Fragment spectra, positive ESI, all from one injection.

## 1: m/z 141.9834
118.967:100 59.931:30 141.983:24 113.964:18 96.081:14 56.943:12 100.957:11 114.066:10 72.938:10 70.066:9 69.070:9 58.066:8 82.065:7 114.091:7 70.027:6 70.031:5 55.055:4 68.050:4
No formula scored well. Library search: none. RT 33.2 min.

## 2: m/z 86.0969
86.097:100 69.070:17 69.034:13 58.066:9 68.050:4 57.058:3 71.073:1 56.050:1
Precursor loses NH3 to 69.070, C2H4 to 58.066. No formula scored well. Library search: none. RT 33.2 min.

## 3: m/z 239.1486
89.060:100[C4H9O2+ (C6H14O4 lost)] 133.086:36[C6H13O3+ (C4H10O3 lost)] 192.911:31 174.900:24 56.965:24 95.086:21[C7H11+ (C3H12O6 lost)] 81.070:15[C6H9+ (C4H14O6 lost)] 239.149:15[C10H23O6+ (precursor)] 57.070:8[C4H9+ (C6H14O6 lost)] 69.070:8[C5H9+ (C5H14O6 lost)] 62.982:8 67.055:8[C5H7+ (C5H16O6 lost)] 174.991:7 128.954:7 64.978:7 90.977:6 55.055:6[C4H7+ (C6H16O6 lost)] 210.922:5
Tentatively pentaethylene glycol, OCCOCCOCCOCCOCCO (C10H22O6, [M+H]+). Estimated probability 0.62. RT 33.2 min.
Ranked candidates for C10H22O6 [M+H]+: 62% pentaethylene glycol, OCCOCCOCCOCCOCCO | 38% other

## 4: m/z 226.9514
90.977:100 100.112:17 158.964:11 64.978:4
Reads as salt cluster ion (C3H3O6Na4+). Estimated probability 0.97. RT 33.3 min.

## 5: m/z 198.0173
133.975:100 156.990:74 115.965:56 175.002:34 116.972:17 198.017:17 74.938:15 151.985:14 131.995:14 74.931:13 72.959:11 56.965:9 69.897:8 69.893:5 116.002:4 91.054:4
Likely inorganic or metal-containing ion. Estimated probability 0.80. RT 33.3 min.

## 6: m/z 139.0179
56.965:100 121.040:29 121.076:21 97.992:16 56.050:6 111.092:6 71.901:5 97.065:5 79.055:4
Reads as calcium adduct ion (CaC4H7N2O+). This scan alone may not settle the call. Estimated probability 0.90. RT 33.3 min.

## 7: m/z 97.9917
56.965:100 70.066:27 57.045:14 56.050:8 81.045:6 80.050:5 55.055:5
No formula scored well. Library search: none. RT 33.3 min.

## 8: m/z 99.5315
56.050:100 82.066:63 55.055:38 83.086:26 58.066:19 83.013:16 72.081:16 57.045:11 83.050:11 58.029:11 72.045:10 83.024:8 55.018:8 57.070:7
No formula scored well. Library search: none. RT 33.3 min.

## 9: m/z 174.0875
114.055:100[C5H8NO2+ (CH4N2O lost)] 70.066:66[C4H8N+ (C2H4N2O3 lost)] 174.087:66[C6H12N3O3+ (precursor)] 72.081:42[C4H10N+ (C2H2N2O3 lost)] 58.066:41[C3H8N+ (C3H4N2O3 lost)] 86.060:30[C4H8NO+ (C2H4N2O2 lost)] 130.039:28 56.965:25 128.082:23[C5H10N3O+ (CH2O2 lost)] 156.138:19 129.091:9 71.050:8[C4H7O+ (C2H5N3O2 lost)] 84.960:8 86.097:8[C5H12N+ (CN2O3 lost)] 151.076:7 60.056:6 99.987:6 102.055:5[C4H8NO2+ (C2H4N2O lost)]
Ion formula probably C6H12N3O3+. The call may need more than this one scan. Estimated probability 0.74. RT 33.3 min.
Ranked candidates for C6H11N3O3 [M+H]+: 16% 2-oxoarginine, N=C(N)NCCCC(=O)C(=O)O | 4% 5-(hydrazinylmethylideneamino)-2-oxopentanoic acid, NN=CNCCCC(=O)C(=O)O | 80% other

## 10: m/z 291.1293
291.129:100[C20H20P+ (precursor)] 261.082:5[C18H14P+ (C2H6 lost)] 183.036:4[C12H8P+ (C8H12 lost)] 62.982:2 108.012:2[C6H5P+•] 275.098:1[C19H16P+ (CH4 lost)] 262.090:1[C18H15P+•] 178.094:1 185.052:1[C12H10P+ (C8H10 lost)] 95.086:1 69.070:1 90.977:1
[M]+ of C20H20P; a weak lead is Ethyltriphenylphosphonium, CC[P+](c1ccccc1)(c1ccccc1)c1ccccc1 or something close to it. Likely class: Benzene and substituted derivatives. Estimated probability 0.58. RT 33.3 min.
Ranked candidates for C20H20P [M]+: 45% Ethyltriphenylphosphonium, CC[P+](c1ccccc1)(c1ccccc1)c1ccccc1 | 55% other

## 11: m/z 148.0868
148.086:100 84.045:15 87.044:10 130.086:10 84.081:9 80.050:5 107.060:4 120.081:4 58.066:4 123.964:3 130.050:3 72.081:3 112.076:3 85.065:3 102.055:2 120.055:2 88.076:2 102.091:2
Ion formula probably C8H10N3+. RT 33.3 min.

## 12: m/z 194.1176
194.117:100[C11H16NO2+ (precursor)] 135.044:98[C8H7O2+ (C3H9N lost)] 58.066:24[C3H8N+ (C8H8O2 lost)] 107.049:17[C7H7O+ (C4H9NO lost)]
Tentatively (4-carboxyphenyl)methyl-trimethylazanium, C[N+](C)(C)Cc1ccc(C(=O)O)cc1 (C11H16NO2, [M]+). Estimated probability 0.58. RT 33.3 min.
Ranked candidates for C11H16NO2 [M]+: 58% (4-carboxyphenyl)methyl-trimethylazanium, C[N+](C)(C)Cc1ccc(C(=O)O)cc1 | 6% (3-carboxyphenyl)methyl-trimethylazanium, C[N+](C)(C)Cc1cccc(C(=O)O)c1 | 36% other

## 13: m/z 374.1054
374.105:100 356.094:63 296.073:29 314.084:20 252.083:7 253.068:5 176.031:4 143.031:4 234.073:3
C13H21NNaO10+; most likely C13H21NO10 as [M+Na]+. No structure assigned. RT 33.3 min.

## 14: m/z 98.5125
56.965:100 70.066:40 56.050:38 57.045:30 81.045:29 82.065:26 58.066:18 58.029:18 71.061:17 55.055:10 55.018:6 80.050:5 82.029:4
No formula scored well. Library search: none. RT 33.4 min.

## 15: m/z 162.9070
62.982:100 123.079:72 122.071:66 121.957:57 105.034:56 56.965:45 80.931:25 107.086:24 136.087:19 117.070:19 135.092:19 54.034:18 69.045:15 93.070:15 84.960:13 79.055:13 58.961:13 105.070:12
No formula scored well. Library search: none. RT 33.4 min.

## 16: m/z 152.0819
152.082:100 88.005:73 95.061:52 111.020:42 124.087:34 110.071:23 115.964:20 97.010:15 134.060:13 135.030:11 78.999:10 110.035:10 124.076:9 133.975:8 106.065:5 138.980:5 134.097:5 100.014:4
Ion formula probably C7H10N3O+. RT 33.4 min.

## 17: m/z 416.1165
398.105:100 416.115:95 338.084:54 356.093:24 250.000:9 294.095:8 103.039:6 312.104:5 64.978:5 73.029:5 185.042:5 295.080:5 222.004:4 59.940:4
C15H23NNaO11+; most likely C15H23NO11 as [M+Na]+. No structure assigned. RT 33.4 min.

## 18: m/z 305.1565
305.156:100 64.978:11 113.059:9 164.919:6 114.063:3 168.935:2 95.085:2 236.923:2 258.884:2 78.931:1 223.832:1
Low-mass fragments fit 113.059 C6H9O2+, 95.085 C7H11+. No formula scored well. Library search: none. RT 33.4 min.

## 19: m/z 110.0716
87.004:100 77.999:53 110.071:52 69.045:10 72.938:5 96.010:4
C5H8N3+; most likely C5H7N3 as [M+H]+. No structure assigned. Some main peaks are unassigned, so the spectrum may be mixed. RT 33.5 min.

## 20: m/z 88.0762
88.076:100[C4H10NO+ (precursor)] 70.066:28[C4H8N+ (H2O lost)] 58.066:9[C3H8N+ (CH2O lost)] 71.050:4[C4H7O+ (NH3 lost)] 60.081:4[C3H10N+ (CO lost)] 71.086:3 53.039:2[C4H5+ (H2O + NH3 lost)] 60.045:2[C2H6NO+ (C2H4 lost)] 71.013:1 71.061:1
C4H10NO+; most likely C4H9NO as [M+H]+. No structure assigned. Estimated probability 0.82. RT 33.5 min.
Ranked candidates for C4H9NO [M+H]+: 7% 2-methylazetidin-2-ol, CC1(O)CCN1 | 5% 3-aminobut-3-en-2-ol, C=C(N)C(C)O | 3% 1-imino-2-methylpropan-2-ol, CC(C)(O)C=N | 85% other

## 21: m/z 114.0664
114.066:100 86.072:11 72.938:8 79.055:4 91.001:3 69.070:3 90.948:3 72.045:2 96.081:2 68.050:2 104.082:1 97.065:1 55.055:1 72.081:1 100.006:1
[M+H]+ of C4H7N3O; a weak lead is Creatinine, CN1CC(=O)NC1=N or something close to it. RT 33.5 min.

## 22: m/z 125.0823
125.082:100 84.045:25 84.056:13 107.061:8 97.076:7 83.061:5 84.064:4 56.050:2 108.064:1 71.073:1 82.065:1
Low-mass fragments fit 97.076 C5H9N2+, 84.056 C3H6N3+, 84.045 C4H6NO+, 83.061 C4H7N2+. No formula scored well. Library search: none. RT 33.5 min.

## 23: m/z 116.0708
70.066:100[C4H8N+ (CH2O2 lost)] 74.097:31 116.071:20[C5H10NO2+ (precursor)] 74.938:14 92.948:4
Likely Proline, O=C(O)C1CCCN1 or a close isomer (C5H9NO2, [M+H]+). Likely class: Carboxylic acids and derivatives. Estimated probability 0.81. RT 33.5 min.
Ranked candidates for C5H9NO2 [M+H]+: 40% Proline, O=C(O)C1CCCN1 | 3% 2-(prop-1-enylamino)acetic acid, CC=CNCC(=O)O | 57% other

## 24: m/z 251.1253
251.124:100[C12H20NaO4+ (precursor)] 64.978:26 59.050:19[C3H7O+ (C9H13NaO3 lost)] 93.070:10[C7H9+ (C5H11NaO4 lost)] 107.086:9[C8H11+ (C4H9NaO4 lost)] 162.941:9 81.070:7[C6H9+ (C6H11NaO4 lost)] 95.086:7[C7H11+ (C5H9NaO4 lost)] 187.026:7 67.055:6[C5H7+ (C7H13NaO4 lost)] 227.991:6 56.965:6 121.101:6[C9H13+ (C3H7NaO4 lost)] 69.071:5[C5H9+ (C7H11NaO4 lost)] 89.061:5[C4H9O2+ (C8H11NaO2 lost)] 164.937:5 100.884:5
Ion formula probably C12H20NaO4+. The call may need more than this one scan. Estimated probability 0.56. RT 33.6 min.

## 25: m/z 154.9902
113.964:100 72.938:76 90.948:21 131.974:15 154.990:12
Likely inorganic or metal-containing ion. Estimated probability 0.80. RT 33.7 min.

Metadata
MS platform: Q Exactive Plus
Method: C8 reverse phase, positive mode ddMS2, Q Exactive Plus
Run type: blank
Project: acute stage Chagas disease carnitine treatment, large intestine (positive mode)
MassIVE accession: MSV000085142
